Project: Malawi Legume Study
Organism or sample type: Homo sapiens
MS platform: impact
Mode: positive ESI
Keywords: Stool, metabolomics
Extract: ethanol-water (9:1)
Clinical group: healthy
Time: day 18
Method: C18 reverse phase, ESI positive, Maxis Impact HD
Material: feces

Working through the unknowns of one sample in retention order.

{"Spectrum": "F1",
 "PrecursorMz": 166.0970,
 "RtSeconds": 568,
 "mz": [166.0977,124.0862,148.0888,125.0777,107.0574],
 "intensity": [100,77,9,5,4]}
Likely formula C8H11N3O ([M+H]+, ion C8H12N3O+). A better scan would help confirm this. Estimated probability 0.90.
Peak formulas, by exact mass: 124.0862 C6H10N3+; 166.0977 C8H12N3O+ precursor

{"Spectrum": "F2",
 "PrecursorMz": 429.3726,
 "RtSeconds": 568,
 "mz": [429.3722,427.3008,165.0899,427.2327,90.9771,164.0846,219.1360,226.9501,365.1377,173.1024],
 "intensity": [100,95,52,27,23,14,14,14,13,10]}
Tentative composition C29H49O2+.

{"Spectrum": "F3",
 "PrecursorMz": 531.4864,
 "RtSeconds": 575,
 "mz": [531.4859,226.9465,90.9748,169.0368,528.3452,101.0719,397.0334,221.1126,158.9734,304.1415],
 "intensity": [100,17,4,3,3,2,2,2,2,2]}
The ion is C32H64N2NaO2+. This ion alone may not settle the call.

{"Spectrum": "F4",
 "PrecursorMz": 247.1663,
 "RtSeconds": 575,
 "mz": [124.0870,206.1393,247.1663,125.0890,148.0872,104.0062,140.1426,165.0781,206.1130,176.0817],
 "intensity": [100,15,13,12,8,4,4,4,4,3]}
Tentative composition C12H19N6+. A better scan would help confirm this. Estimated probability 0.90.
Peak formulas, by exact mass: 124.0870 C6H10N3+; 148.0872 C8H10N3+; 206.1393 C10H16N5+; 247.1663 C12H19N6+ precursor

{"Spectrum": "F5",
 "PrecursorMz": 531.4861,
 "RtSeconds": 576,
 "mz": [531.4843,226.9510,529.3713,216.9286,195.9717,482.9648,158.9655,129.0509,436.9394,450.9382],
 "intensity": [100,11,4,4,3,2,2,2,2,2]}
The ion is C32H64N2NaO2+. This ion alone may not settle the call.

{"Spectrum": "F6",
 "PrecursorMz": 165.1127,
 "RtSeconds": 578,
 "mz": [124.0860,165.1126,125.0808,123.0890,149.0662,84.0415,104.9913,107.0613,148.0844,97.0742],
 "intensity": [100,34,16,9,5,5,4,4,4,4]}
The ion is C8H13N4+. A better scan would help confirm this. Estimated probability 0.95.
Peak formulas, by exact mass: 107.0613 C6H7N2+; 124.0860 C6H10N3+; 165.1126 C8H13N4+ precursor

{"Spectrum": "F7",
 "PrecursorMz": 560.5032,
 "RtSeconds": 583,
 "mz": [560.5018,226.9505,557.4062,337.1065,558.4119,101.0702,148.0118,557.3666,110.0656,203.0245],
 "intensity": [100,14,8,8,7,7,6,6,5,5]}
Tentative composition C36H66NO3+. A better scan would help confirm this.

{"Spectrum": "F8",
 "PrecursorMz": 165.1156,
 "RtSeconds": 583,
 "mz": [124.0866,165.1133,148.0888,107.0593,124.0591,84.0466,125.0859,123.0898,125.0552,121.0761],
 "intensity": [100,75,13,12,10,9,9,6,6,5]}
Mass differences fit NH3 to 148.0888.

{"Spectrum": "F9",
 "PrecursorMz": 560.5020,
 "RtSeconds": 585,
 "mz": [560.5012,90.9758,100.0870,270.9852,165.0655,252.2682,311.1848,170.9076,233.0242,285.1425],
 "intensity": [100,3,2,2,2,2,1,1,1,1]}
Tentative composition C36H66NO3+. A better scan would help confirm this.

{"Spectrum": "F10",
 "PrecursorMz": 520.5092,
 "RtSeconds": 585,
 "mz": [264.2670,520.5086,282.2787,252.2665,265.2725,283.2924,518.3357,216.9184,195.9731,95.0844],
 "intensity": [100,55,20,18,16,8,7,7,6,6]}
The ion is C34H66NO2+.

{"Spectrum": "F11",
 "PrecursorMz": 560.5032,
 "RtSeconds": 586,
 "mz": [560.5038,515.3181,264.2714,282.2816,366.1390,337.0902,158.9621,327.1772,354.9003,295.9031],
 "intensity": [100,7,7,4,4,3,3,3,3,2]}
Tentative composition C36H66NO3+. A better scan would help confirm this.

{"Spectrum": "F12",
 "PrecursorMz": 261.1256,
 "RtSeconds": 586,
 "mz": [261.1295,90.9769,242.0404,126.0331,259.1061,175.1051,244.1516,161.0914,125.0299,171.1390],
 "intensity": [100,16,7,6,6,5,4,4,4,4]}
By mass alone: 171.1390 C10H19O2+, 161.0914 C6H13N2O3+.

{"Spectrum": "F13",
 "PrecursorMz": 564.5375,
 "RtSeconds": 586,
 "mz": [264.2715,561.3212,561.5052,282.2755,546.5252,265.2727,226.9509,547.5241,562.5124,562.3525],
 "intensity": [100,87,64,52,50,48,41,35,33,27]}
The ion is C36H70NO3+. A better scan would help confirm this. Much of the strong signal is not assigned to this ion.

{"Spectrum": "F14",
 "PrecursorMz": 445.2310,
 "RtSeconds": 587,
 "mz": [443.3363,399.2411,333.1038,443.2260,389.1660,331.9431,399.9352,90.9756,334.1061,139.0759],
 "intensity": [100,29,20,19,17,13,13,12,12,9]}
No confident match or formula.

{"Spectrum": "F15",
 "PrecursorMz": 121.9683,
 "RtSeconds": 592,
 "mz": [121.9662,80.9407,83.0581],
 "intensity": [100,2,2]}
Reads as inorganic or metal-containing ion. A better scan would help confirm this. Estimated probability 0.78.

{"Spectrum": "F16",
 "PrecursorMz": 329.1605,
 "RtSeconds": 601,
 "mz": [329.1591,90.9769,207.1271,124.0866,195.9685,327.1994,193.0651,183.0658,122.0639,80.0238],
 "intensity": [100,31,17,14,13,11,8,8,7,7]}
By mass alone: 124.0866 C6H10N3+, 80.0238 C3H2N3+.

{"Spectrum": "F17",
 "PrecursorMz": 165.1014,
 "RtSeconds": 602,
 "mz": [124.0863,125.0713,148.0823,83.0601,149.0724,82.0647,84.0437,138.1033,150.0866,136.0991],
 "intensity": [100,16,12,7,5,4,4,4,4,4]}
By mass alone: 125.0713 C6H9N2O+, 124.0863 C6H10N3+, 83.0601 C4H7N2+.

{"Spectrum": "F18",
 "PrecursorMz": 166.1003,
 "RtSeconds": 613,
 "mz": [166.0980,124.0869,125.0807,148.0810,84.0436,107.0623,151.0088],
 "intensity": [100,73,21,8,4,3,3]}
Unassigned.

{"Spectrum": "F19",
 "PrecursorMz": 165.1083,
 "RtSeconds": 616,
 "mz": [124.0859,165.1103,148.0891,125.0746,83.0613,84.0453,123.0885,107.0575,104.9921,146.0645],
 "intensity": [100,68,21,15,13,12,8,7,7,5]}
Unassigned.

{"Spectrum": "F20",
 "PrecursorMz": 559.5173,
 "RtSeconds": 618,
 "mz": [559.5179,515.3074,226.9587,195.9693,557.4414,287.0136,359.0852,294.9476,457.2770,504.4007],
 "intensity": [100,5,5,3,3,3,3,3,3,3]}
Tentative composition C34H68N2NaO2+. This ion alone may not settle the call.

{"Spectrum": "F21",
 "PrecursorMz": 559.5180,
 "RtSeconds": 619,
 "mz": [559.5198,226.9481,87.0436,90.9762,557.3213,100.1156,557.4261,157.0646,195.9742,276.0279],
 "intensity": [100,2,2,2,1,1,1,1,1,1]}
Tentative composition C34H68N2NaO2+. This ion alone may not settle the call.

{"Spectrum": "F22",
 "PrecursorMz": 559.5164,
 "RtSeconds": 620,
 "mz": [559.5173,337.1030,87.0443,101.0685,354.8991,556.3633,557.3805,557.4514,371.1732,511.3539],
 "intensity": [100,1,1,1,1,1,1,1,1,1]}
Tentative composition C34H68N2NaO2+. This ion alone may not settle the call.

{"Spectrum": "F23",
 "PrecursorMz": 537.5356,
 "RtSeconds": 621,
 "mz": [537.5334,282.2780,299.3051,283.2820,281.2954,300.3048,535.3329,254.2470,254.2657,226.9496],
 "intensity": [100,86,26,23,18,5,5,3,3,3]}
Likely formula C34H68N2O2 ([M+H]+, ion C34H69N2O2+). A better scan would help confirm this. Estimated probability 0.74.
Possible structures for C34H68N2O2 [M+H]+ (probability): N-[2-(hexadecanoylamino)ethyl]hexadecanamide, CCCCCCCCCCCCCCCC(=O)NCCNC(=O)CCCCCCCCCCCCCCC: 0.18; 2-hexyl-N-[2-(2-hexyldecanoylamino)ethyl]decanamide, CCCCCCCCC(CCCCCC)C(=O)NCCNC(=O)C(CCCCCC)CCCCCCCC: 0.04; not listed: 0.78
Peak formulas, by exact mass: 281.2954 C18H37N2+; 282.2780 C18H36NO+; 299.3051 C18H39N2O+; 537.5334 C34H69N2O2+ precursor

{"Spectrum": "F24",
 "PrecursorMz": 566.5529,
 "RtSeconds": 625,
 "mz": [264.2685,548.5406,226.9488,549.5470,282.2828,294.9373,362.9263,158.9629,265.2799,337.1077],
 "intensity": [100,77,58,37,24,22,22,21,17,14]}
The ion is C36H72NO3+. A better scan would help confirm this.

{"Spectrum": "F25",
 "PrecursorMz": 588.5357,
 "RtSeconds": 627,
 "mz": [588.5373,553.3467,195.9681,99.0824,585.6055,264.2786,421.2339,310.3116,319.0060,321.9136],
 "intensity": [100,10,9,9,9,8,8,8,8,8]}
Tentative composition C38H70NO3+. A better scan would help confirm this.
